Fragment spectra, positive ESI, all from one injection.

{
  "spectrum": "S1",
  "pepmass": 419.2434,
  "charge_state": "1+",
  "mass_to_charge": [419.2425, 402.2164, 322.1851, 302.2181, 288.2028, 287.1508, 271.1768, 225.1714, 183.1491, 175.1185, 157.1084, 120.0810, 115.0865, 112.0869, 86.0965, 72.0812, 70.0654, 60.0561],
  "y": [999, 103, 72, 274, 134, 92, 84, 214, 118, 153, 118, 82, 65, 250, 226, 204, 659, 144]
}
Tentatively Arg-Met-Ile, CCC(C)C(NC(=O)C(CCSC)NC(=O)C(N)CCCN=C(N)N)C(=O)O or a related isomer (C17H34N6O4S, [M+H]+). (p = 0.51). It comes off at 0.9 min.
Fragment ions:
- m/z 70.0654 C4H8N+
- m/z 72.0812 C4H10N+
- m/z 86.0965 C5H12N+
- m/z 112.0869 C5H10N3+
- m/z 115.0865 C5H11N2O+
- m/z 120.0810 C8H10N+
- m/z 157.1084 C6H13N4O+
- m/z 175.1185 C6H15N4O2+
- m/z 183.1491 C10H19N2O+
- m/z 225.1714 C11H21N4O+
- m/z 271.1768 C12H23N4O3+
- m/z 288.2028 C12H26N5O3+
- m/z 302.2181 C13H28N5O3+
- m/z 402.2164 C17H32N5O4S+ (loss of NH3)
- m/z 419.2425 C17H35N6O4S+ (precursor)

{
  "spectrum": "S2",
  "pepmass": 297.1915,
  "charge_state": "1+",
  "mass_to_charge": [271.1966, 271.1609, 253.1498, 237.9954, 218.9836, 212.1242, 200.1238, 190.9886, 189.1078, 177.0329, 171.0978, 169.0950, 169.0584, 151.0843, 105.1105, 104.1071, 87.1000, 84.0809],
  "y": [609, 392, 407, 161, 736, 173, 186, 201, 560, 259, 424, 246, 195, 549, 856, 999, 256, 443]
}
Small ions: 104.1071 C5H14NO+, 84.0809 C5H10N+. Possible markers: 104.1071 (choline), 84.0809 (lysine or pipecolate immonium). No confident formula. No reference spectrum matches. It comes off at 0.2 min.

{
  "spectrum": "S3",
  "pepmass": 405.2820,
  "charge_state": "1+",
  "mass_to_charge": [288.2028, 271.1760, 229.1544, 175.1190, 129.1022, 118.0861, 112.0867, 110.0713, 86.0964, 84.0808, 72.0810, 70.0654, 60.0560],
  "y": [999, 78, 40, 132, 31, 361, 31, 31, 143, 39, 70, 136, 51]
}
Ion formula probably C17H37N6O5+. Another ion of the same compound would help confirm this. (p = 0.76). It comes off at 0.5 min.
Fragment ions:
- m/z 70.0654 C4H8N+
- m/z 72.0810 C4H10N+
- m/z 86.0964 C5H12N+
- m/z 118.0861 C5H12NO2+
- m/z 175.1190 C6H15N4O2+
- m/z 271.1760 C12H23N4O3+
- m/z 288.2028 C12H26N5O3+

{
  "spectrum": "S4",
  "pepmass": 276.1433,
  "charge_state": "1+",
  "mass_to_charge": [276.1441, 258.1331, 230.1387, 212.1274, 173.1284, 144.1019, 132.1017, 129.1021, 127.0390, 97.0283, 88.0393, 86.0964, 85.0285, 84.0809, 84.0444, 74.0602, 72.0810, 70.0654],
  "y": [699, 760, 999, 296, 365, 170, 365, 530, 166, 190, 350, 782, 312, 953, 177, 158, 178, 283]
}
Ion formula probably C12H22NO6+. (p = 0.80). It comes off at 0.4 min.
Fragment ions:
- m/z 70.0654 C4H8N+
- m/z 72.0810 C4H10N+
- m/z 74.0602 C3H8NO+
- m/z 84.0444 C4H6NO+
- m/z 84.0809 C5H10N+
- m/z 85.0285 C4H5O2+
- m/z 86.0964 C5H12N+
- m/z 88.0393 C3H6NO2+
- m/z 97.0283 C5H5O2+
- m/z 127.0390 C6H7O3+
- m/z 132.1017 C6H14NO2+
- m/z 144.1019 C7H14NO2+
- m/z 212.1274 C11H18NO3+ (loss of CH2O2 + H2O)
- m/z 230.1387 C11H20NO4+ (loss of CH2O2)
- m/z 258.1331 C12H20NO5+ (loss of H2O)
- m/z 276.1441 C12H22NO6+ (precursor)

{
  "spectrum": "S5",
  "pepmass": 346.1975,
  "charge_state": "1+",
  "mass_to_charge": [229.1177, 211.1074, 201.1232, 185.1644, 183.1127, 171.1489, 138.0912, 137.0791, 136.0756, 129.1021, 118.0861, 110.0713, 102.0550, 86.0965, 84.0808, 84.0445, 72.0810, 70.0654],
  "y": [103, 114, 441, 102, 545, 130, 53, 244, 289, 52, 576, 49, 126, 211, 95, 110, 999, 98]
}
Tentatively Glu-Val-Val, CC(C)C(NC(=O)C(NC(=O)C(N)CCC(=O)O)C(C)C)C(=O)O or a related isomer (C15H27N3O6, [M+H]+). (p = 0.57). It comes off at 0.7 min.
Fragment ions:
- m/z 70.0654 C4H8N+
- m/z 72.0810 C4H10N+
- m/z 84.0445 C4H6NO+
- m/z 84.0808 C5H10N+
- m/z 86.0965 C5H12N+
- m/z 102.0550 C4H8NO2+
- m/z 110.0713 C5H8N3+
- m/z 118.0861 C5H12NO2+
- m/z 129.1021 C6H13N2O+
- m/z 136.0756 C8H10NO+
- m/z 138.0912 C8H12NO+
- m/z 171.1489 C9H19N2O+
- m/z 183.1127 C9H15N2O2+
- m/z 185.1644 C10H21N2O+
- m/z 201.1232 C9H17N2O3+
- m/z 211.1074 C10H15N2O3+
- m/z 229.1177 C10H17N2O4+
Candidates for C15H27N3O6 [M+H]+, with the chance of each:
- Glu-Val-Val, CC(C)C(NC(=O)C(NC(=O)C(N)CCC(=O)O)C(C)C)C(=O)O (57%)
- something else (43%)

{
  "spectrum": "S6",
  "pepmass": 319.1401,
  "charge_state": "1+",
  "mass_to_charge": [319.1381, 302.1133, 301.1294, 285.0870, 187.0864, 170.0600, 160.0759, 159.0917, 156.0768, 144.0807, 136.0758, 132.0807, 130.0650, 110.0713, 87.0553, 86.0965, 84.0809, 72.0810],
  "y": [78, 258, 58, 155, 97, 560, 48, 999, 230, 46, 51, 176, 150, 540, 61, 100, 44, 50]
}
Likely Trp-Asn, NC(=O)CC(NC(=O)C(N)Cc1c[nH]c2ccccc12)C(=O)O or a close isomer (C15H18N4O4, [M+H]+). (p = 0.75). It comes off at 0.5 min.
Fragment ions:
- m/z 72.0810 C4H10N+
- m/z 84.0809 C5H10N+
- m/z 86.0965 C5H12N+
- m/z 87.0553 C3H7N2O+
- m/z 110.0713 C5H8N3+
- m/z 130.0650 C9H8N+
- m/z 132.0807 C9H10N+
- m/z 136.0758 C8H10NO+
- m/z 144.0807 C10H10N+
- m/z 156.0768 C6H10N3O2+
- m/z 159.0917 C10H11N2+
- m/z 160.0759 C10H10NO+
- m/z 170.0600 C11H8NO+
- m/z 187.0864 C11H11N2O+
- m/z 301.1294 C15H17N4O3+ (loss of H2O)
- m/z 302.1133 C15H16N3O4+ (loss of NH3)
- m/z 319.1381 C15H19N4O4+ (precursor)
Candidates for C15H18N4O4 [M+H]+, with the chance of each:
- Trp-Asn, NC(=O)CC(NC(=O)C(N)Cc1c[nH]c2ccccc12)C(=O)O (75%)
- something else (25%)

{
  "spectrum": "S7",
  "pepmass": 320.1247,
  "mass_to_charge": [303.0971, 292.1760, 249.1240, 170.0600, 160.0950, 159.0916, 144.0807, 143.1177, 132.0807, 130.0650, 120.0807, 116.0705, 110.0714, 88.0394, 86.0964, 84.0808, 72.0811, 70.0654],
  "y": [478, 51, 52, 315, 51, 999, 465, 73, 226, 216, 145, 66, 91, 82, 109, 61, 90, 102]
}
Likely Tryptophyl-Aspartate, NC(Cc1c[nH]c2ccccc12)C(=O)NC(CC(=O)O)C(=O)O or a close isomer (C15H17N3O5, [M+H]+). (p = 0.71). It comes off at 0.7 min.
Fragment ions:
- m/z 70.0654 C4H8N+
- m/z 72.0811 C4H10N+
- m/z 84.0808 C5H10N+
- m/z 86.0964 C5H12N+
- m/z 88.0394 C3H6NO2+
- m/z 110.0714 C5H8N3+
- m/z 116.0705 C5H10NO2+
- m/z 120.0807 C8H10N+
- m/z 130.0650 C9H8N+
- m/z 132.0807 C9H10N+
- m/z 144.0807 C10H10N+
- m/z 159.0916 C10H11N2+
- m/z 170.0600 C11H8NO+
- m/z 249.1240 C13H17N2O3+ (loss of C2HNO2)
- m/z 303.0971 C15H15N2O5+ (loss of NH3)
Candidates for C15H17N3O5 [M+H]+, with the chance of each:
- Tryptophyl-Aspartate, NC(Cc1c[nH]c2ccccc12)C(=O)NC(CC(=O)O)C(=O)O (71%)
- something else (29%)

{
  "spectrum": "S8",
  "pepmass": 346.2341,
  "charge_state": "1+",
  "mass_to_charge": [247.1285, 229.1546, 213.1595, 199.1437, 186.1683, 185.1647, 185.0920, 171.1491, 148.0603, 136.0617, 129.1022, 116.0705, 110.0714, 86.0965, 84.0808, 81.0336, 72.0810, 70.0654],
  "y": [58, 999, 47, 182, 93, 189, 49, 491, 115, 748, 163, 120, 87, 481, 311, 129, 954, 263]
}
Small ions: 171.1491 C9H19N2O+, 148.0603 C5H10NO4+, 136.0617 C5H6N5+, 129.1022 C6H13N2O+, 116.0705 C5H10NO2+, 110.0714 C5H8N3+, 86.0965 C5H12N+, 84.0808 C5H10N+, 81.0336 C5H5O+, 72.0810 C4H10N+, 70.0654 C4H8N+. Possible markers: 136.0617 (protonated adenine), 86.0965 (leucine or isoleucine immonium), 84.0808 (lysine or pipecolate immonium). No confident formula. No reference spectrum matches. It comes off at 0.4 min.

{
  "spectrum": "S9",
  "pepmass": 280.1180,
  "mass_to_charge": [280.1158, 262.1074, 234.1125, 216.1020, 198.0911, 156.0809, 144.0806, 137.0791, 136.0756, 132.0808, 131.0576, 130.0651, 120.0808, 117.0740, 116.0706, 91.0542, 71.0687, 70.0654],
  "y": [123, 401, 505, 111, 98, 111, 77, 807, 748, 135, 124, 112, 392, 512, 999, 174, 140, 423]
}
C14H18NO5+; most likely C14H17NO5 as [M+H]+. No structure assigned. Class: Carboxylic acids and derivatives. (p = 0.87). It comes off at 0.5 min.
Fragment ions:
- m/z 70.0654 C4H8N+
- m/z 91.0542 C7H7+
- m/z 116.0706 C5H10NO2+
- m/z 120.0808 C8H10N+
- m/z 130.0651 C9H8N+
- m/z 132.0808 C9H10N+
- m/z 136.0756 C8H10NO+
- m/z 144.0806 C10H10N+
- m/z 156.0809 C11H10N+
- m/z 198.0911 C13H12NO+ (loss of CH6O4)
- m/z 216.1020 C13H14NO2+ (loss of CH2O2 + H2O)
- m/z 234.1125 C13H16NO3+ (loss of CH2O2)
- m/z 262.1074 C14H16NO4+ (loss of H2O)
- m/z 280.1158 C14H18NO5+ (precursor)

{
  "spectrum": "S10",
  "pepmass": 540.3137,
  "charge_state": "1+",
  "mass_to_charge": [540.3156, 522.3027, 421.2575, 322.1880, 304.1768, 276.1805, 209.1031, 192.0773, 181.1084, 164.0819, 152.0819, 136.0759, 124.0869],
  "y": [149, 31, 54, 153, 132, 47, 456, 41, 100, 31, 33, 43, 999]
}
C24H42N7O7+; most likely C24H41N7O7 as [M+H]+. No structure assigned. (p = 0.90). It comes off at 0.9 min.
Fragment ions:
- m/z 124.0869 C6H10N3+
- m/z 136.0759 C8H10NO+
- m/z 181.1084 C8H13N4O+
- m/z 192.0773 C9H10N3O2+
- m/z 209.1031 C9H13N4O2+
- m/z 276.1805 C13H26NO5+
- m/z 304.1768 C15H22N5O2+
- m/z 322.1880 C15H24N5O3+
- m/z 540.3156 C24H42N7O7+ (precursor)

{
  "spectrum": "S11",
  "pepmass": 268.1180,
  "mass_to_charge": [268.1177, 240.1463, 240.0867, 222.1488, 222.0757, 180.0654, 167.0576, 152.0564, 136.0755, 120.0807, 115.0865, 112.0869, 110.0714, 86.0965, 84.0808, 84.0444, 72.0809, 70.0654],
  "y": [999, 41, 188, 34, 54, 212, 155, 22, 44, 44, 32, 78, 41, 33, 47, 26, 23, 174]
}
Ion formula probably C13H18NO5+. (p = 0.57). It comes off at 0.7 min.
Fragment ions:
- m/z 70.0654 C4H8N+
- m/z 72.0809 C4H10N+
- m/z 84.0444 C4H6NO+
- m/z 84.0808 C5H10N+
- m/z 86.0965 C5H12N+
- m/z 120.0807 C8H10N+
- m/z 136.0755 C8H10NO+
- m/z 167.0576 C8H9NO3+•
- m/z 180.0654 C9H10NO3+ (loss of C4H8O2)
- m/z 222.0757 C11H12NO4+ (loss of C2H6O)
- m/z 240.0867 C11H14NO5+ (loss of C2H4)
- m/z 268.1177 C13H18NO5+ (precursor)

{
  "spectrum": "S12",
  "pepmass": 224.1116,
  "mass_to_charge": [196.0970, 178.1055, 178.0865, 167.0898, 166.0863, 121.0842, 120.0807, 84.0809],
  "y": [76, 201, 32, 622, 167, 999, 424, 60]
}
The ion is C11H15N2O3+. What was isolated is the M+1 isotope of that ion. It comes off at 0.8 min.

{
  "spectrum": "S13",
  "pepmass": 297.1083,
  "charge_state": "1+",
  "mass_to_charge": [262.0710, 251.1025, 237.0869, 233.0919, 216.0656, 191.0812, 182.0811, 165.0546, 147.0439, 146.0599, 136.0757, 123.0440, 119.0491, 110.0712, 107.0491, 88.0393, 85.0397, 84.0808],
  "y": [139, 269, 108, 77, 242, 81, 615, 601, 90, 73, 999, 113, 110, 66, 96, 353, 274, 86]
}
Likely Aspartyltyrosine, NC(CC(=O)O)C(=O)NC(Cc1ccc(O)cc1)C(=O)O or a close isomer (C13H16N2O6, [M+H]+). Class: Carboxylic acids and derivatives. (p = 0.72). It comes off at 0.5 min.
Fragment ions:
- m/z 84.0808 C5H10N+
- m/z 85.0397 C3H5N2O+
- m/z 88.0393 C3H6NO2+
- m/z 107.0491 C7H7O+
- m/z 119.0491 C8H7O+
- m/z 123.0440 C7H7O2+
- m/z 136.0757 C8H10NO+
- m/z 146.0599 C9H8NO+
- m/z 147.0439 C9H7O2+
- m/z 165.0546 C9H9O3+
- m/z 182.0811 C9H12NO3+
- m/z 191.0812 C10H11N2O2+
- m/z 216.0656 C12H10NO3+ (loss of CH7NO3)
- m/z 233.0919 C12H13N2O3+ (loss of CH2O2 + H2O)
- m/z 237.0869 C11H13N2O4+ (loss of C2H4O2)
- m/z 251.1025 C12H15N2O4+ (loss of CH2O2)
- m/z 262.0710 C13H12NO5+ (loss of H2O + NH3)
Candidates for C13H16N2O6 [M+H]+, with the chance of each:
- Aspartyltyrosine, NC(CC(=O)O)C(=O)NC(Cc1ccc(O)cc1)C(=O)O (72%)
- NC(CC(=O)NC(Cc1ccc(O)cc1)C(=O)O)C(=O)O (4%)
- something else (24%)

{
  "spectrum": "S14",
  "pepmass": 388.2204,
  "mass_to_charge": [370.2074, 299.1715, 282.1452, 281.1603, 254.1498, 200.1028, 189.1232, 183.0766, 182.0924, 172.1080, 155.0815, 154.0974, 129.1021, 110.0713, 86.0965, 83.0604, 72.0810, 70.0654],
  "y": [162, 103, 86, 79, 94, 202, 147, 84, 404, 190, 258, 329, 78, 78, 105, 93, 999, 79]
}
Small ions: 172.1080 C7H14N3O2+, 155.0815 C7H11N2O2+, 154.0974 C7H12N3O+, 129.1021 C6H13N2O+, 110.0713 C5H8N3+, 86.0965 C5H12N+, 83.0604 C4H7N2+, 72.0810 C4H10N+, 70.0654 C4H8N+. Tentative formulas, best first: C16H30N5O6+ 0.42. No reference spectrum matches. It comes off at 0.6 min.

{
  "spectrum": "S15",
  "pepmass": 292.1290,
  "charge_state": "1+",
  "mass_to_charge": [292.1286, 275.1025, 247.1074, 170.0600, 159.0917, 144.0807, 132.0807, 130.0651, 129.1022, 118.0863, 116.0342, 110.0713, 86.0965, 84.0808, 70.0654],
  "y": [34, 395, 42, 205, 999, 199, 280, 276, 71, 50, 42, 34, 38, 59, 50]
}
Likely Trp-Ser, NC(Cc1c[nH]c2ccccc12)C(=O)NC(CO)C(=O)O or a close isomer (C14H17N3O4, [M+H]+). Class: Carboxylic acids and derivatives. (p = 0.74). It comes off at 0.6 min.
Fragment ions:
- m/z 70.0654 C4H8N+
- m/z 84.0808 C5H10N+
- m/z 116.0342 C4H6NO3+
- m/z 118.0863 C5H12NO2+
- m/z 129.1022 C6H13N2O+
- m/z 130.0651 C9H8N+
- m/z 132.0807 C9H10N+
- m/z 144.0807 C10H10N+
- m/z 159.0917 C10H11N2+
- m/z 170.0600 C11H8NO+
- m/z 247.1074 C13H15N2O3+ (loss of CH3NO)
- m/z 275.1025 C14H15N2O4+ (loss of NH3)
- m/z 292.1286 C14H18N3O4+ (precursor)
Candidates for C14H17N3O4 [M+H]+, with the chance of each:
- Trp-Ser, NC(Cc1c[nH]c2ccccc12)C(=O)NC(CO)C(=O)O (74%)
- something else (26%)

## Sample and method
Source given for the study: environmental samples
Acquired on: Q Exactive
Preparation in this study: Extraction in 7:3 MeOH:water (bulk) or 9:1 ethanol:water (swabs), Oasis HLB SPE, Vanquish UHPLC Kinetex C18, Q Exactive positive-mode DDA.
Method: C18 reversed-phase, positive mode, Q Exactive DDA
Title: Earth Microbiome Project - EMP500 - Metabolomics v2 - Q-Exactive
